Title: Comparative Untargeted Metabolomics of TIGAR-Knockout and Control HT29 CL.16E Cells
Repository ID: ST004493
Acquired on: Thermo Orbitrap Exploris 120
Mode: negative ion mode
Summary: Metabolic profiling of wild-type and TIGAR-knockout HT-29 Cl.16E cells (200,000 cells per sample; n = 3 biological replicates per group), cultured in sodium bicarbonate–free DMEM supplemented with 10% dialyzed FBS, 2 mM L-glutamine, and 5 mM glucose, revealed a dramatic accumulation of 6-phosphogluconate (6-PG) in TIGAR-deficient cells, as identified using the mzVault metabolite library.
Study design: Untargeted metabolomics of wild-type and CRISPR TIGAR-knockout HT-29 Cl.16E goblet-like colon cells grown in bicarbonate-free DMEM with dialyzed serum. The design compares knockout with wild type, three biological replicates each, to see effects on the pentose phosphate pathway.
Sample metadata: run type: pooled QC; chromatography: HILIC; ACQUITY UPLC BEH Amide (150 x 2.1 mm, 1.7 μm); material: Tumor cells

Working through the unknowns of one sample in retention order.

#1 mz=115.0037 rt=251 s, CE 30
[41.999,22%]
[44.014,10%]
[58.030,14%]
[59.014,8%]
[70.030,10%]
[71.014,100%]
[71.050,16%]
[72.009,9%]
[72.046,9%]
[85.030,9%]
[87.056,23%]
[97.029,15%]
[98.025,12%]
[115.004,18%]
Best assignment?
Composition C4H3O4-; not identified further. The spectrum may be mixed.

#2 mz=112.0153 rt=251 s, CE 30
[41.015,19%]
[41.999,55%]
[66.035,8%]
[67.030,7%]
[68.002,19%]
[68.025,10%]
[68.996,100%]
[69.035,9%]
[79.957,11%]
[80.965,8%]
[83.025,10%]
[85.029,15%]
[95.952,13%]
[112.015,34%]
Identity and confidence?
Composition C3H2N3O2-; not identified further. This scan alone may not settle the call. The spectrum may be mixed.

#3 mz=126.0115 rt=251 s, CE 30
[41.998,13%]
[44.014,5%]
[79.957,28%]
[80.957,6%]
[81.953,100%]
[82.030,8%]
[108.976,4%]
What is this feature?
Reads as inorganic or metal-containing ion. (p = 0.80) The spectrum may be mixed.

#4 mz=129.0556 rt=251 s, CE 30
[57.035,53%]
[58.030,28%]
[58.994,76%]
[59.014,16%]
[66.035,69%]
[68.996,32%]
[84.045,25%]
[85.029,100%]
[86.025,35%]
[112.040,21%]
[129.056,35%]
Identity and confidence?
Composition C6H9O3-; not identified further. The spectrum may be mixed.

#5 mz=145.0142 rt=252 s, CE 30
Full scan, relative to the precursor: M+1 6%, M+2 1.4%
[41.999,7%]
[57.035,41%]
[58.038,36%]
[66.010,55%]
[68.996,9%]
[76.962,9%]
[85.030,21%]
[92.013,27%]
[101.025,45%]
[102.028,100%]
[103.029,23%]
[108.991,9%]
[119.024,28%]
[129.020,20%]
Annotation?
C5H5O5-; most likely C5H6O5 as [M-H]-. No structure assigned.

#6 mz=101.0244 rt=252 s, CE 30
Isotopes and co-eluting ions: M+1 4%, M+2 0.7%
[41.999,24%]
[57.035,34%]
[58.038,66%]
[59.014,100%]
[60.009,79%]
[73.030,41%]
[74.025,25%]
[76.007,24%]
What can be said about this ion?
Composition C4H5O3-; not identified further. Much of the strong signal is not assigned to this ion.

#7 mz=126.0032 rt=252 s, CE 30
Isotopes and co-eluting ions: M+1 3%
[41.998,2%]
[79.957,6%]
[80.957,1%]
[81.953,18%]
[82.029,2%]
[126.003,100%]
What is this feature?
Reads as inorganic or metal-containing ion. (p = 0.80)

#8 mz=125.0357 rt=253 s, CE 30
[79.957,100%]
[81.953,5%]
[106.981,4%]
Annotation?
Composition C5H5N2O2-; not identified further. This scan alone may not settle the call. The spectrum may be mixed.

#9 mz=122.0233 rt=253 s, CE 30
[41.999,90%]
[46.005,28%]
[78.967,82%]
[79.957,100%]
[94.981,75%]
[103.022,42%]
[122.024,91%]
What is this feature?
Reads as inorganic or metal-containing ion. (p = 0.80) The spectrum may be mixed.

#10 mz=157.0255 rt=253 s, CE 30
[41.999,50%] [CNO-]
[59.014,26%] [C2H3O2- loss of C3H2N2O2]
[71.014,29%] [C3H3O2- loss of C2H2N2O2]
[86.025,16%] [C3H4NO2- loss of C2HNO2]
[113.061,100%]
[114.020,14%] [C4H4NO3- loss of HNCO]
[115.004,20%] [C4H3O4- loss of CH2N2]
Which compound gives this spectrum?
Composition C5H5N2O4-; not identified further. (p = 0.99) The spectrum may be mixed.

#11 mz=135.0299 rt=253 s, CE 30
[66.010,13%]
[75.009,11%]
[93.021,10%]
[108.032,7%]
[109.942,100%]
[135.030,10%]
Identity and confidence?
Composition C4H7O5-; not identified further. The spectrum may be mixed.

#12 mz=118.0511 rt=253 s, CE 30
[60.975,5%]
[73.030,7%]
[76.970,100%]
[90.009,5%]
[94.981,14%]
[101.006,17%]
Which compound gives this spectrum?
Ion formula probably C4H8NO3-. Much of the strong signal is not assigned to this ion. The spectrum may be mixed.

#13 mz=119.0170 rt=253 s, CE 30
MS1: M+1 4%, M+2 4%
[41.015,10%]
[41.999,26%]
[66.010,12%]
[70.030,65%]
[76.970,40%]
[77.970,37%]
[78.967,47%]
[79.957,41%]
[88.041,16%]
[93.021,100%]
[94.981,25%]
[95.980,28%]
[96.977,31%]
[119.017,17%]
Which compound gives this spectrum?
Mass differences fit C3H6 to 76.970.

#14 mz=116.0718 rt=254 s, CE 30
[40.954,6%]
[44.998,7%] [CHO2- loss of C4H9N]
[59.014,16%] [C2H3O2- loss of C3H7N]
[71.014,100%] [C3H3O2- loss of C2H7N]
[71.050,8%] [C4H7O- loss of CH3NO]
[72.045,18%] [C3H6NO- loss of C2H4O]
[73.029,45%] [C3H5O2- loss of C2H5N]
[74.024,5%]
[96.899,5%]
[97.029,7%]
[98.024,15%]
[99.926,8%]
[116.071,16%] [C5H10NO2- precursor]
What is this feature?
C5H10NO2-; most likely C5H11NO2 as [M-H]-. No structure assigned. (p = 0.89) The spectrum may be mixed.

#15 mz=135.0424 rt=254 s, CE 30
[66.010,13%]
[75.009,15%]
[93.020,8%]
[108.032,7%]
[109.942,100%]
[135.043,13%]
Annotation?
Ion formula probably C4H3N6-. This spectrum alone may not be enough to confirm it. The spectrum may be mixed.
